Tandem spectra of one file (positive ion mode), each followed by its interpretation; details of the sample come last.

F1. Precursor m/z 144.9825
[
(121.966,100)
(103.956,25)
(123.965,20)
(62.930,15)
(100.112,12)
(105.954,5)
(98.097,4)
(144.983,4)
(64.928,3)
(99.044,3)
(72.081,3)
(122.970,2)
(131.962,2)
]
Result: Reads as inorganic or metal-containing ion. Estimated probability 0.80. RT 384 s.

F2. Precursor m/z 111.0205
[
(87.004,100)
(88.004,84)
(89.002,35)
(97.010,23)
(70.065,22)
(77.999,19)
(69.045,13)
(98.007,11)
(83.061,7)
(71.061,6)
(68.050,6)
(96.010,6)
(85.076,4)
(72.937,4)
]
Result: Not annotated. RT 403 s.

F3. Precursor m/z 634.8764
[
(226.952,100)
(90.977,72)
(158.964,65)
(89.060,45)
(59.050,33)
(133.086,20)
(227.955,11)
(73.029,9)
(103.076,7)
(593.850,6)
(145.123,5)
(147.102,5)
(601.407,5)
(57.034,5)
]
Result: Reads as inorganic or metal-containing ion. A better scan would help confirm this. Estimated probability 0.78. RT 405 s.

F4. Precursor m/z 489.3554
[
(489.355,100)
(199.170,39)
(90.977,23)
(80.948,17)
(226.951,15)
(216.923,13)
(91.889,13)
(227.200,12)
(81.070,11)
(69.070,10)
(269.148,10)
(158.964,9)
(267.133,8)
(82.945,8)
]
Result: Best ion formula, uncertain: C28H50NaO5+. This ion alone may not settle the call. RT 398 s.

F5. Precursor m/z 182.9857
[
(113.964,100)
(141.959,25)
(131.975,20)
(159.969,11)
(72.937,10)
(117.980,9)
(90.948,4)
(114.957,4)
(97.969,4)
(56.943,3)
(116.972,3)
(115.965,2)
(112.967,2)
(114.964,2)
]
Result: Reads as inorganic or metal-containing ion. Estimated probability 0.80. RT 386 s.

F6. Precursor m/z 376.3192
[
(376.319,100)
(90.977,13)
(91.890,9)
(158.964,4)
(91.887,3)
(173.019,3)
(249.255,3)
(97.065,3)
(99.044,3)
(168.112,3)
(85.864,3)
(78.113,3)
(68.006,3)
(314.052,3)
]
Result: The ion is C22H43NNaO2+. This ion alone may not settle the call. RT 402 s.

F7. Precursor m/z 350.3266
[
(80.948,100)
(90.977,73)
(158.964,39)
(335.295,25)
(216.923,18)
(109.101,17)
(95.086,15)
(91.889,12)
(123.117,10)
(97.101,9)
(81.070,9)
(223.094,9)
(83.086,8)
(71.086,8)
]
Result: Best ion formula, uncertain: C19H44NO4+. A better scan would help confirm this. Some main peaks are unassigned, so the spectrum may be mixed. RT 384 s.

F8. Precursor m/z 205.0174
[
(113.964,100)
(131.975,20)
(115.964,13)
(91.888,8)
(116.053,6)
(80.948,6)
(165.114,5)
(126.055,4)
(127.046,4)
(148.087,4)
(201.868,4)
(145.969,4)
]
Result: Reads as inorganic or metal-containing ion. Estimated probability 0.80. RT 382 s.

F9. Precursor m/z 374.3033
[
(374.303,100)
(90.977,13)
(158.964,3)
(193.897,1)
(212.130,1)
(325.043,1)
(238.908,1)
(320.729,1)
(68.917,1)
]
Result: The ion is C22H41NNaO2+. This ion alone may not settle the call. RT 382 s.

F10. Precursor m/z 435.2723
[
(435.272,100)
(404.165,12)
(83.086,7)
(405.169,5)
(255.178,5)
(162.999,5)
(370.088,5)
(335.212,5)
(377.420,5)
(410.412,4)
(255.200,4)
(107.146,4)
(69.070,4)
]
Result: The ion is C23H40NaO6+. This ion alone may not settle the call. RT 386 s.

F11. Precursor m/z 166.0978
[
(124.087,100) = C6H10N3+
(166.098,46) = precursor
(84.960,39)
(120.081,21)
(107.061,13) = C6H7N2+
(148.087,12) = C8H10N3+
(83.061,12) = C4H7N2+
(125.071,11) = C6H9N2O+
(125.083,8)
(125.108,7)
(125.091,7)
(59.061,6) = C2H7N2+
(149.071,6) = C8H9N2O+
(102.970,4)
]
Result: Likely formula C8H11N3O ([M+H]+, ion C8H12N3O+). Estimated probability 0.73. RT 385 s.

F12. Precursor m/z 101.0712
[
(59.061,100) = C2H7N2+
(60.045,34) = C2H6NO+
(101.071,6) = precursor
(61.040,3)
]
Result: Best ion formula, uncertain: C4H9N2O+. Estimated probability 0.88. RT 392 s.

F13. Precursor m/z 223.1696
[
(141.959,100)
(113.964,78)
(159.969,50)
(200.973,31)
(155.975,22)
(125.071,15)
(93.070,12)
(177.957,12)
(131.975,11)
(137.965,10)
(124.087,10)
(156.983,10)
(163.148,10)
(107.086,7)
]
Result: Likely formula C14H22O2 ([M+H]+, ion C14H23O2+). Some main peaks are unassigned, so the spectrum may be mixed. RT 381 s.

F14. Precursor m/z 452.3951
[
(89.060,100)
(133.086,73)
(239.149,70) = C10H23O6+
(177.113,11)
(240.152,9)
(151.097,8) = C6H15O4+
(134.090,5)
(90.063,5)
(195.123,4)
(71.086,3)
(57.070,3)
(95.086,2)
]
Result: [M+NH4]+ of C24H50O6; probably CCCCCCCCCCCCCCOCCOCCOCCOCCOCCO or a near isomer. Class: Organooxygen compounds. Estimated probability 0.74. RT 392 s.
Ranked candidates for C24H50O6 [M+NH4]+: CCCCCCCCCCCCCCOCCOCCOCCOCCOCCO, p=74%; not listed, p=26%

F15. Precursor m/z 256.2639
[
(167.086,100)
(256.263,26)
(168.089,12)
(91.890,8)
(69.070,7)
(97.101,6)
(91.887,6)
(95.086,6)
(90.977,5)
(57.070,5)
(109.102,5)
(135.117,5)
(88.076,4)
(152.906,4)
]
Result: Best ion formula, uncertain: C16H34NO+. Some main peaks are unassigned, so the spectrum may be mixed. RT 390 s.

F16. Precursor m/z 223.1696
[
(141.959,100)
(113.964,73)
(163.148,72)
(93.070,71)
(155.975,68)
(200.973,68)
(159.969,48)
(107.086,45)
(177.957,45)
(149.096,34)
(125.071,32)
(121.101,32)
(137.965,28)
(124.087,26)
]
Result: Best ion formula, uncertain: C14H23O2+. Some main peaks are unassigned, so the spectrum may be mixed. RT 408 s.

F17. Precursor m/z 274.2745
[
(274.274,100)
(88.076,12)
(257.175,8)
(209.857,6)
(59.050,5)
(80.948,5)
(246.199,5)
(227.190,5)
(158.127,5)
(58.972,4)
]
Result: The ion is C16H36NO2+. RT 392 s.

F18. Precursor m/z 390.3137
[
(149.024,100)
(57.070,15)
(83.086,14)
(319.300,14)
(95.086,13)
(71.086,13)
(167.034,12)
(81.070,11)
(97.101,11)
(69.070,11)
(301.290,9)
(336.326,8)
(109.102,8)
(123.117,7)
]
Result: By mass alone: 123.117 C9H15+, 109.102 C8H13+, 97.101 C7H13+, 95.086 C7H11+, 83.086 C6H11+, 81.070 C6H9+, 71.086 C5H11+, 69.070 C5H9+, 57.070 C4H9+. RT 389 s.

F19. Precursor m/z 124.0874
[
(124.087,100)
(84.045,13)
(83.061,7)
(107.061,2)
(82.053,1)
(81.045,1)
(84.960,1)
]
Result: The ion is C6H10N3+. RT 386 s.

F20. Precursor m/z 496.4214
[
(89.060,100)
(133.086,59)
(283.175,51) = C12H27O7+
(177.113,16)
(284.179,7)
(57.070,7) = C4H9+
(134.090,6)
(90.063,5)
(85.101,4)
(136.016,4)
(81.070,3)
(239.149,3)
(368.744,3)
(98.957,3)
]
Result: Likely formula C26H54O7 ([M+NH4]+, ion C26H58NO7+). Class: Organooxygen compounds. Estimated probability 0.90. RT 391 s.
Ranked candidates for C26H54O7 [M+NH4]+: 3,6,9,12,15,18-Hexaoxadotriacontan-1-ol, CCCCCCCCCCCCCCOCCOCCOCCOCCOCCOCCO, p=30%; CCCCCCCCCCCCC(C)OCCOCCOCCOCCOCCOCCO (in silico), p=7%; not listed, p=63%

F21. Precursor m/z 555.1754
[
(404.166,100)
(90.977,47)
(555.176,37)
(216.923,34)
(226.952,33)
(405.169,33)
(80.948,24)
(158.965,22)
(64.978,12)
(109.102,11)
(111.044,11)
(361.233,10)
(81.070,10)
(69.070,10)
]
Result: By mass alone: 111.044 C6H7O2+, 109.102 C8H13+, 81.070 C6H9+, 69.070 C5H9+. RT 405 s.

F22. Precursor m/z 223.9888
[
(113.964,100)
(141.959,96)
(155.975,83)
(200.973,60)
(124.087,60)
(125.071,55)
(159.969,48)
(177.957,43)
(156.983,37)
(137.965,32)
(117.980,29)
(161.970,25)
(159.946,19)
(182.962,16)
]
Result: Reads as inorganic or metal-containing ion. Estimated probability 0.80. RT 397 s.

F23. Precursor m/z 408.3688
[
(195.123,100) = C8H19O5+
(89.060,90)
(133.086,52)
(177.113,9)
(196.127,9)
(107.070,8) = C4H11O3+
(151.097,7) = C6H15O4+
(90.063,4)
(134.090,4)
(57.070,2)
]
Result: [M+NH4]+ of C22H46O5; a weak lead is 2-[2-[2-(2-tetradecoxyethoxy)ethoxy]ethoxy]ethanol, CCCCCCCCCCCCCCOCCOCCOCCOCCO or something close to it. Class: Organooxygen compounds. Estimated probability 0.64. RT 394 s.
Ranked candidates for C22H46O5 [M+NH4]+: 2-[2-[2-(2-tetradecoxyethoxy)ethoxy]ethoxy]ethanol, CCCCCCCCCCCCCCOCCOCCOCCOCCO, p=64%; not listed, p=36%

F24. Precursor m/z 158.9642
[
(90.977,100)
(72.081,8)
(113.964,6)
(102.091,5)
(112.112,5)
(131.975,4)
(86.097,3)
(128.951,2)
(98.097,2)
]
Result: Unknown. RT 384 s.

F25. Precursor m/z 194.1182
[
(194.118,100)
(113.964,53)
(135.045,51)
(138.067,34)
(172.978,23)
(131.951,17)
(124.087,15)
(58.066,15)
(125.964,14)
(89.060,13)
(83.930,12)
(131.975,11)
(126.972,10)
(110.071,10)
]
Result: Best ion formula, uncertain: C11H16NO2+. The call may need more than this one scan. RT 386 s.

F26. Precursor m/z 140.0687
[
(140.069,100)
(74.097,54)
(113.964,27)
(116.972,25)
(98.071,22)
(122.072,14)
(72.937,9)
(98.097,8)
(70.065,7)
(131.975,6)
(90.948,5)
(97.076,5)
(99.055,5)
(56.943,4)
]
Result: By mass alone: 99.055 C4H7N2O+, 98.071 C4H8N3+, 70.065 C4H8N+. RT 393 s.

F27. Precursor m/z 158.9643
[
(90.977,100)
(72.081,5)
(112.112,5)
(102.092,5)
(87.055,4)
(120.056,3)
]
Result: Reads as inorganic or metal-containing ion. A better scan would help confirm this. Estimated probability 0.78. RT 407 s.

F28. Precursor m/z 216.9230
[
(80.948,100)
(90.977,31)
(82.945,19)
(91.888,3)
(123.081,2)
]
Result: Reads as salt cluster ion (C2O2ClF3Na3+). Estimated probability 0.97. RT 394 s.

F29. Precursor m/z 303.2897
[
(90.977,100)
(57.070,93) = C4H9+
(71.086,80) = C5H11+
(85.101,51) = C6H13+
(59.050,16) = C3H7O+
(72.089,5)
(58.074,5)
(236.907,4)
(86.105,4)
(99.081,4)
(69.070,3)
(133.154,3)
(276.794,3)
(123.081,3)
]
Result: The ion is C18H39O3+. Class: Organooxygen compounds. Estimated probability 0.99. RT 405 s.

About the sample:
Sample origin: Homo sapiens
Mass spectrometer: Q Exactive
Study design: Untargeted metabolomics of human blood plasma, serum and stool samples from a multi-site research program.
Study: U19 BEAM-Wake Forest Metabolomic Samples
Tags: Serum, Plasma, Fecal
